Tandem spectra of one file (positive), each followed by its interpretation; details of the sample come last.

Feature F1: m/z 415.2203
strong (>30%): 173.0956 [C12H13O+] 234.1117 [C13H16NO3+]
weak (<5%): 89.0596 301.1794 [C19H25O3+] 363.2701 397.2599
ID: Ion formula probably C23H31N2O5+. (p = 0.63). RT = 16.7 min

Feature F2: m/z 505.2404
strong (>30%): 149.0228 [C8H5O3+] 217.0852 [C13H13O3+] 235.0956 [C13H15O4+] 253.1059 [C13H17O5+] 321.1683 [C18H25O5+]
medium (5-30%): 69.0695 [C5H9+] 167.0334 [C8H7O4+] 185.0803 [C9H13O4+] 303.1582 [C18H23O4+] 419.1687 [C22H27O8+]
ID: Ion formula probably C27H37O9+. (p = 0.64). RT = 17.1 min

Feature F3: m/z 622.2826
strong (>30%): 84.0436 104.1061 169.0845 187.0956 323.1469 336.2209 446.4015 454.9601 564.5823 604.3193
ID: Ion formula probably C31H44NO12+. This scan alone may not settle the call. RT = 15.4 min

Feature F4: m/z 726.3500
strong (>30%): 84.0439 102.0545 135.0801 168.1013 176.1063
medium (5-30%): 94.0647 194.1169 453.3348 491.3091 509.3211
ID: Fragments with one fitting formula: 168.1013 C9H14NO2+, 135.0801 C9H11O+, 102.0545 C4H8NO2+, 94.0647 C6H8N+, 84.0439 C4H6NO+. Possible markers: 84.0439 (glutamate or glutamine fragment). Formula: undetermined. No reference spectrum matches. RT = 16.9 min

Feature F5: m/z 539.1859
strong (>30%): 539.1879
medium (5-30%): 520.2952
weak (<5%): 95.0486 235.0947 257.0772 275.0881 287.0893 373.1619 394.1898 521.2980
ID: C27H32NaO10+; most likely C27H32O10 as [M+Na]+. No structure assigned. RT = 16.1 min

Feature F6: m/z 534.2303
strong (>30%): 69.0331 [C4H5O+] 87.0437 [C4H7O2+] 155.0700 [C8H11O3+]
medium (5-30%): 119.0860 [C9H11+] 135.0806 [C9H11O+] 173.0811 [C8H13O4+] 241.1077 278.1748 [C16H24NO3+] 426.2635 434.3063
ID: Ion formula probably C27H36NO10+. (p = 0.59). RT = 16.2 min

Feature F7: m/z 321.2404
strong (>30%): 275.2359 [C19H31O+] 303.2306 [C20H31O2+]
medium (5-30%): 149.0954 [C10H13O+] 285.2204 [C20H29O+] 303.1968
weak (<5%): 107.0851 [C8H11+] 163.1116 [C11H15O+] 175.1476 [C13H19+] 191.1425 [C13H19O+] 321.2415 [precursor]
ID: Tentatively 12,15-Epoxy-13,14-dimethyloctadeca-12,14,16-trienoic acid, CC=Cc1oc(CCCCCCCCCCC(=O)O)c(C)c1C or a related isomer (C20H32O3, [M+H]+). (p = 0.56). RT = 15.8 min.
Ranked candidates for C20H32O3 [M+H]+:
12,15-Epoxy-13,14-dimethyloctadeca-12,14,16-trienoic acid, CC=Cc1oc(CCCCCCCCCCC(=O)O)c(C)c1C 56%
6-Oxocativic acid, CC1=CC(=O)C2C(C)(C)CCCC2(C)C1CCC(C)CC(=O)O 6%
not listed 38%

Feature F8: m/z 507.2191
strong (>30%): 149.0229 [C8H5O3+] 193.0490 [C10H9O4+] 217.0852 [C13H13O3+]
medium (5-30%): 69.0695 [C5H9+] 143.0335 [C6H7O4+] 199.0748 [C13H11O2+] 235.0957 [C13H15O4+] 255.0855 [C12H15O6+] 377.1219 [C19H21O8+] 507.2263 [precursor]
ID: C26H35O10+; most likely C26H34O10 as [M+H]+. No structure assigned. (p = 0.73). RT = 15.3 min

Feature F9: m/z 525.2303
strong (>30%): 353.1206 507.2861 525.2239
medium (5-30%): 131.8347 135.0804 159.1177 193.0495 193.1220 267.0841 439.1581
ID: Ion formula probably C26H37O11+. Another ion of the same compound would help confirm this. RT = 15.3 min

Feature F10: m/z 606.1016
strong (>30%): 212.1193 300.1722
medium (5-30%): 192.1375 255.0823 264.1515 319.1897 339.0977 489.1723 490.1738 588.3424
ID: Formula: undetermined. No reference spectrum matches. RT = 15.8 min

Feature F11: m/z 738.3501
strong (>30%): 69.0331 [C4H5O+] 155.0699 [C8H11O3+]
medium (5-30%): 83.0487 [C5H7O+] 87.0436 [C4H7O2+] 101.0593 [C5H9O2+] 169.0854 [C9H13O3+] 173.0805 [C8H13O4+] 191.0907 [C8H15O5+] 241.1065 [C12H17O5+] 259.1173 [C12H19O6+]
ID: C33H56NO17+; most likely C33H52O17 as [M+NH4]+. No structure assigned. Likely class: Carboxylic acids and derivatives. (p = 0.76). RT = 16.3 min.
Ranked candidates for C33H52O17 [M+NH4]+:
COC(=O)CC(C)OC(=O)CC(C)OC(=O)CC(C)OC(=O)CC(C)OC(=O)CC(C)OC(=O)CC(C)OC(=O)CC(C)OC(=O)CC(C)O (in silico) 20%
not listed 80%

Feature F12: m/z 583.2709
strong (>30%): 149.0229 [C8H5O3+] 391.1373 [C20H23O8+]
medium (5-30%): 59.0490 [C3H7O+] 69.0694 [C5H9+] 157.0492 [C7H9O4+] 189.0540 [C11H9O3+] 207.0643 [C11H11O4+] 235.0953 [C13H15O4+] 351.1066 [C17H19O8+] 449.1800 [C23H29O9+]
ID: Ion formula probably C29H43O12+. (p = 0.51). RT = 16.7 min

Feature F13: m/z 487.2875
strong (>30%): 129.0542 [C6H9O3+] 147.0647 [C6H11O4+] 187.0959 [C9H15O4+] 215.1270 [C11H19O4+]
medium (5-30%): 169.0854 [C9H13O3+] 197.1169 [C11H17O3+] 255.1580 [C14H23O4+] 401.2155 [C20H33O8+] 429.2474 [C22H37O8+] 487.2896 [precursor]
ID: C25H43O9+; most likely C25H42O9 as [M+H]+. No structure assigned. (p = 0.78). RT = 15.1 min

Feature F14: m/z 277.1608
strong (>30%): 277.1608 [precursor]
medium (5-30%): 167.0523 [C9H11OS+] 175.0573 [C11H11S+] 189.0729 [C12H13S+] 203.0887 [C13H15S+]
weak (<5%): 97.1008 [C7H13+] 157.0493 177.0728 [C11H13S+] 217.1041 [C14H17S+] 259.1508 [C17H23S+]
ID: Ion formula probably C17H25OS+. (p = 0.63). RT = 16.8 min

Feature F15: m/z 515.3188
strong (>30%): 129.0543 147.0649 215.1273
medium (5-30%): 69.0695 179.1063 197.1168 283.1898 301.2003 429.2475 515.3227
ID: Formula candidates: C27H47O9+, score 0.87. Top candidate: [M+H]+ of C27H46O9. Under C27H47O9+: fragments: 429.2475 C22H37O8+, 301.2003 C16H29O5+, 283.1898 C16H27O4+, 215.1273 C11H19O4+, 197.1168 C11H17O3+, 179.1063 C11H15O2+, 147.0649 C6H11O4+, 129.0543 C6H9O3+, 69.0695 C5H9+. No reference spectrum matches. RT = 16.9 min

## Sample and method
Source given for the study: environmental samples
Acquired on: LTQ Orbitrap Elite
Preparation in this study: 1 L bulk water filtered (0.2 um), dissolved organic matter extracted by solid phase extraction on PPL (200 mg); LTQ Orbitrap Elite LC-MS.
Material: bulk seawater dissolved organic matter
Extract: solid phase extraction, PPL 200 mg
Project: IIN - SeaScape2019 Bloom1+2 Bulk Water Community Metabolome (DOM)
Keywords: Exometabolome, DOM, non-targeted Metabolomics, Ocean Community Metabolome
